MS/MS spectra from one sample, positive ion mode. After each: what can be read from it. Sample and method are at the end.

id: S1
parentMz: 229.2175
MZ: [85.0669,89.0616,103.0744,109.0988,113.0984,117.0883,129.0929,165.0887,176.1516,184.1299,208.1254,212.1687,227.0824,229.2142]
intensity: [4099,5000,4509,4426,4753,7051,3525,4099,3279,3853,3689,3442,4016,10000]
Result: Ion formula probably C14H29O2+. Much of the strong signal is not assigned to this ion. Retention time: 7.0 min.

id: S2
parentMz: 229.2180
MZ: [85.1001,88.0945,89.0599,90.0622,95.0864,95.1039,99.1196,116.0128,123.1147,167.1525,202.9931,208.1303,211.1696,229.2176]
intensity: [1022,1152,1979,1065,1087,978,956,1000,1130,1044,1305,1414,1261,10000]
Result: Ion C14H29O2+, likely [M+H]+ of C14H28O2; structure open. Retention time: 7.1 min.

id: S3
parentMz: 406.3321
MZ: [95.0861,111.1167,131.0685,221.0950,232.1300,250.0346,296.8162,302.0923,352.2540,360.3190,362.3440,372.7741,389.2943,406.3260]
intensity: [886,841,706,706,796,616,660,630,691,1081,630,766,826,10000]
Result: The ion is C23H45NNaO3+. This ion alone may not settle the call. Retention time: 7.3 min.

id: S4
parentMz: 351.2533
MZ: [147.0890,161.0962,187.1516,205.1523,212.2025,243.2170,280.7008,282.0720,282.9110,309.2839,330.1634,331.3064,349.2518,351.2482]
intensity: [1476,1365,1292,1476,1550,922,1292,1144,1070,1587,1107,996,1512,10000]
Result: The ion is C19H36NaO4+. This ion alone may not settle the call. Retention time: 6.9 min.

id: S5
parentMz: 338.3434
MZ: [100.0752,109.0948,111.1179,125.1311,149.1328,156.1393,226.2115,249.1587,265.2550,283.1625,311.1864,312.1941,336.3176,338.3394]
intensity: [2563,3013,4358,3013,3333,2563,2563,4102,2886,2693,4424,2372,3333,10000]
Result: Ion formula probably C22H44NO+. A better scan would help confirm this. Much of the strong signal is not assigned to this ion. Retention time: 7.3 min.

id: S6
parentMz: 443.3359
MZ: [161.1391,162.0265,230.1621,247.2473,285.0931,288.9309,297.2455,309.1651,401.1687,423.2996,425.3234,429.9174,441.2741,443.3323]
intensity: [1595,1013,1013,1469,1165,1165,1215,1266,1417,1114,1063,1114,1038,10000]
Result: Mass differences fit H2O to 425.3234. Fragments with one fitting formula: 161.1391 C6H17N4O+. Retention time: 6.9 min.

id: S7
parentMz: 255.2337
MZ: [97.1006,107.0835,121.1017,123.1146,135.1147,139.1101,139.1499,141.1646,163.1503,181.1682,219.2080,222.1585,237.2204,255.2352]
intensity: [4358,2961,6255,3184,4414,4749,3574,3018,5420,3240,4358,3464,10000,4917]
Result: The ion is C16H31O2+. Much of the strong signal is not assigned to this ion. Retention time: 7.4 min.

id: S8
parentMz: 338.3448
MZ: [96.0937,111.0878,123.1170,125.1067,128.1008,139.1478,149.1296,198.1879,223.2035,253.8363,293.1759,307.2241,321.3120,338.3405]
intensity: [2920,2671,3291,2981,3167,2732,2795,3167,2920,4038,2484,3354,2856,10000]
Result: Ion formula probably C22H44NO+. Much of the strong signal is not assigned to this ion. Retention time: 7.4 min.

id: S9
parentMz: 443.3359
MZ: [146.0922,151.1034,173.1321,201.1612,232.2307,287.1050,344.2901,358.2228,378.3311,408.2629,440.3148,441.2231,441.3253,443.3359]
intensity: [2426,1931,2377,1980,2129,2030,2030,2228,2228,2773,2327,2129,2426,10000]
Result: Fragments with one fitting formula: 173.1321 C13H17+. Retention time: 7.2 min.

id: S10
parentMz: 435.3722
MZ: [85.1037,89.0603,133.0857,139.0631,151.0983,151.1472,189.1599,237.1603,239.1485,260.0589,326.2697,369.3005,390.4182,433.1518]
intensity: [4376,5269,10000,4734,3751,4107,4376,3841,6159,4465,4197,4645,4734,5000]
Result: Ion formula probably C24H51O6+. Much of the strong signal is not assigned to this ion. Retention time: 7.5 min.

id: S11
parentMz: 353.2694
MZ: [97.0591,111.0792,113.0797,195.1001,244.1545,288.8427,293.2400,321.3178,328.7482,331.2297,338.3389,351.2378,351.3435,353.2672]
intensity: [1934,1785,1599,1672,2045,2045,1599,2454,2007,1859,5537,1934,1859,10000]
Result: Ion formula probably C19H38NaO4+. This ion alone may not settle the call. Much of the strong signal is not assigned to this ion. Retention time: 7.3 min.

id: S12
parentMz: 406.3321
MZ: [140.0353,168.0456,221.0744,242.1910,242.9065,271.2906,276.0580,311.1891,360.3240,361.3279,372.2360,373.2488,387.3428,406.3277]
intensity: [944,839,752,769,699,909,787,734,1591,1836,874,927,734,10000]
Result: The ion is C23H45NNaO3+. This ion alone may not settle the call. Retention time: 7.3 min.

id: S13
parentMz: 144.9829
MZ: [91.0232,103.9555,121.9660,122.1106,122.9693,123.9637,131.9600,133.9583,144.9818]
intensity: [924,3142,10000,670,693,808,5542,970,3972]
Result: Likely inorganic or metal-containing ion. Retention time: 7.1 min.

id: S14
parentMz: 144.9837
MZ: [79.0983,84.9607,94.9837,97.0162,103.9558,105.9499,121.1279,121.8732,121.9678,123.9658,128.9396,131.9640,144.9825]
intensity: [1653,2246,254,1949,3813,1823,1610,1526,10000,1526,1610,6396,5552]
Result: Likely inorganic or metal-containing ion. Retention time: 7.1 min.

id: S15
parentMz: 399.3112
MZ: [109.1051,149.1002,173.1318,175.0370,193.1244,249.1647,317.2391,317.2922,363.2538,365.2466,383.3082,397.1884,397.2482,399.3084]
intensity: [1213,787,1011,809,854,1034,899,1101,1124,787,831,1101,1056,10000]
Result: Fragments with one fitting formula: 173.1318 C13H17+. Retention time: 7.0 min.

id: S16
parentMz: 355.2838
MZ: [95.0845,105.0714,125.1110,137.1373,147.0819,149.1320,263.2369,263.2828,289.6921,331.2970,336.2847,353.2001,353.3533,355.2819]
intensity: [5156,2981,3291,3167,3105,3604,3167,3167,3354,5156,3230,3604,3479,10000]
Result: Fragments with one fitting formula: 149.1320 C11H17+. Retention time: 7.0 min.

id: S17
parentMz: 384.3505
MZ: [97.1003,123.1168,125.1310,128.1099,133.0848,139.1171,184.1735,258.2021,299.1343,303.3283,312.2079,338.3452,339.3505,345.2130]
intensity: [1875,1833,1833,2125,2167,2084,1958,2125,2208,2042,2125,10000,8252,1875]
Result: The ion is C23H46NO3+. Retention time: 7.4 min.

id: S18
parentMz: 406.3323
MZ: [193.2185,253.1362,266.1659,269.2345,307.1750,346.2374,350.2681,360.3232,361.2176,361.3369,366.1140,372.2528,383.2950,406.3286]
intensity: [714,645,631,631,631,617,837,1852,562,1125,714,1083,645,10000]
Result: Ion formula probably C23H45NNaO3+. This ion alone may not settle the call. Retention time: 7.4 min.

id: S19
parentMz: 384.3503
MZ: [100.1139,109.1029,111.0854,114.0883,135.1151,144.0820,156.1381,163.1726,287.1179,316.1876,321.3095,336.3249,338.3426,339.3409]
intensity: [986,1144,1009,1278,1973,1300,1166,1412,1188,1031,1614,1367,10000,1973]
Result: The ion is C23H46NO3+. Retention time: 7.4 min.

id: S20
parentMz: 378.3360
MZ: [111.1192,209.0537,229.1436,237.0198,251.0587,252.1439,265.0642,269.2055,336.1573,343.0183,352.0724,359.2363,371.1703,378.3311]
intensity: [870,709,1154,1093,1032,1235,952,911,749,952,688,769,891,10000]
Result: The ion is C22H45NNaO2+. This ion alone may not settle the call. Retention time: 7.2 min.

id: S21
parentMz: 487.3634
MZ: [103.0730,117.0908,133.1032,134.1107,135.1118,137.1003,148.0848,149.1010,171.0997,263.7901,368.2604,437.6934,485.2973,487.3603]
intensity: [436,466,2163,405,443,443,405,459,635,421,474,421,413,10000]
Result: Fragments with one fitting formula: 135.1118 C5H15N2O2+. Retention time: 7.1 min.

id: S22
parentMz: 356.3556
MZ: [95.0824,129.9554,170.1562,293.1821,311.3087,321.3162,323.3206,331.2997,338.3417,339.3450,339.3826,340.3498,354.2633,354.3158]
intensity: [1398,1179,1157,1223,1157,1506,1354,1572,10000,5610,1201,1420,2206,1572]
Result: The ion is C22H46NO2+. Much of the strong signal is not assigned to this ion. Retention time: 7.3 min.

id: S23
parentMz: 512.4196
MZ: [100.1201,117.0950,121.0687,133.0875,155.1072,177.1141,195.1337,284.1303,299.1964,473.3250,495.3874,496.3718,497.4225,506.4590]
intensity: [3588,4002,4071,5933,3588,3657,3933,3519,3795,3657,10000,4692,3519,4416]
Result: Mass differences fit NH3 to 495.3874. Fragments with one fitting formula: 155.1072 C9H15O2+. Retention time: 6.8 min.

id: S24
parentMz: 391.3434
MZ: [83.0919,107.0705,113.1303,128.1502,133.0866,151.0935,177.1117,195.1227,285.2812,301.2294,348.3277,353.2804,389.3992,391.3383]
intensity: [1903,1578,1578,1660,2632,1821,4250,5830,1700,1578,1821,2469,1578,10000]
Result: Fragments with one fitting formula: 133.0866 C6H13O3+, 107.0705 C4H11O3+. Retention time: 7.5 min.

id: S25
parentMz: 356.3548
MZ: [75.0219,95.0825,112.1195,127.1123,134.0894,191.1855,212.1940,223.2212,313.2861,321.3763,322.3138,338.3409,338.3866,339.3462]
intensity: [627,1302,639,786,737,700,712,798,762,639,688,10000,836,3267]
ion: [null,null,null,"C8H15O+",null,null,null,null,null,null,null,"C22H44NO+ loss of H2O",null,null]
Result: Ion C22H46NO2+, likely [M+H]+ of C22H45NO2; structure open. Retention time: 7.2 min.

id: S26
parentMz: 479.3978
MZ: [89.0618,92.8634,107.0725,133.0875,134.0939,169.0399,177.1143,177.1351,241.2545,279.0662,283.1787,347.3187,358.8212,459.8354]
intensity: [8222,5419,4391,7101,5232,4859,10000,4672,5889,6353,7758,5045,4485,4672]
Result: Ion formula probably C26H55O7+. Much of the strong signal is not assigned to this ion. Retention time: 7.4 min.

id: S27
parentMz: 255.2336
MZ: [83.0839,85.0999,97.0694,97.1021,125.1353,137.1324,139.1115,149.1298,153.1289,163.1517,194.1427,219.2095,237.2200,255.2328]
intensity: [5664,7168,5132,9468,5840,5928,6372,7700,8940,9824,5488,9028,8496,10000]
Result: The ion is C16H31O2+. Much of the strong signal is not assigned to this ion. Retention time: 7.4 min.

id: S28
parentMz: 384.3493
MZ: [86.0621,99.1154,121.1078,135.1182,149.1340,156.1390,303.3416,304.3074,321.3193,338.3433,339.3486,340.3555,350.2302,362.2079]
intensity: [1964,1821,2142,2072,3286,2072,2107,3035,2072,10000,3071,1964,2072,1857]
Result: Ion formula probably C23H46NO3+. Much of the strong signal is not assigned to this ion. Retention time: 7.3 min.

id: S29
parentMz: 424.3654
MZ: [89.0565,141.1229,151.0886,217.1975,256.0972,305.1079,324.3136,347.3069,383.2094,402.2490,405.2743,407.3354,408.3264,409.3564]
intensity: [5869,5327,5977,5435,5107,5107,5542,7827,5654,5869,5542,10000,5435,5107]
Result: Ion formula probably C22H50NO6+. The call may need more than this one scan. Much of the strong signal is not assigned to this ion. Retention time: 6.9 min.

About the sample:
Sample origin: Homo sapiens
Acquired on: maXis
Material: mobile phone surface swab
Method: C18 reverse phase, ESI positive, maXis
Extract: ethanol-water (1:1)
Data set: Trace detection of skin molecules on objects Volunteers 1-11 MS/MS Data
